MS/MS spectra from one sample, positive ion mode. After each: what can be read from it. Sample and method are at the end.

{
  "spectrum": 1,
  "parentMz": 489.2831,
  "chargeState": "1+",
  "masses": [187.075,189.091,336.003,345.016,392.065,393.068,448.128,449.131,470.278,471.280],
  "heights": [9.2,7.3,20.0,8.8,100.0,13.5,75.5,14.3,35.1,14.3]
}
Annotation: The ion is C28H41O7+. A better scan would help confirm this. Much of the strong signal is not assigned to this ion. Elutes at 252 s.

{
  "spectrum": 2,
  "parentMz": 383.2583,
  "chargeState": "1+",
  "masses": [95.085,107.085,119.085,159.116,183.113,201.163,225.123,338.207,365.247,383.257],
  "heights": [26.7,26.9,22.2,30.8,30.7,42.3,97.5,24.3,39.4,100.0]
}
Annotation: Mass differences fit H2O to 365.247. By mass alone: 159.116 C12H15+, 119.085 C9H11+, 107.085 C8H11+, 95.085 C7H11+. Elutes at 252 s.

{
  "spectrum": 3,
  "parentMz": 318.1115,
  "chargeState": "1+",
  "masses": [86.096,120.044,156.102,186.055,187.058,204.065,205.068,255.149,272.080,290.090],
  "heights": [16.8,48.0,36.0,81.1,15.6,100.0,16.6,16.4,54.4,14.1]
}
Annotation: By mass alone: 156.102 C8H14NO2+, 86.096 C5H12N+. Often a marker: 86.096 (leucine or isoleucine immonium); isomers are possible. Elutes at 253 s.

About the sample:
Sample origin: Alternaria
Instrument: Q Exactive
Run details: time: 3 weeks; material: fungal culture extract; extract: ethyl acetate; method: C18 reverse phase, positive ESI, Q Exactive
Dataset: Chemical and Genetic Fungal Diversity
Repository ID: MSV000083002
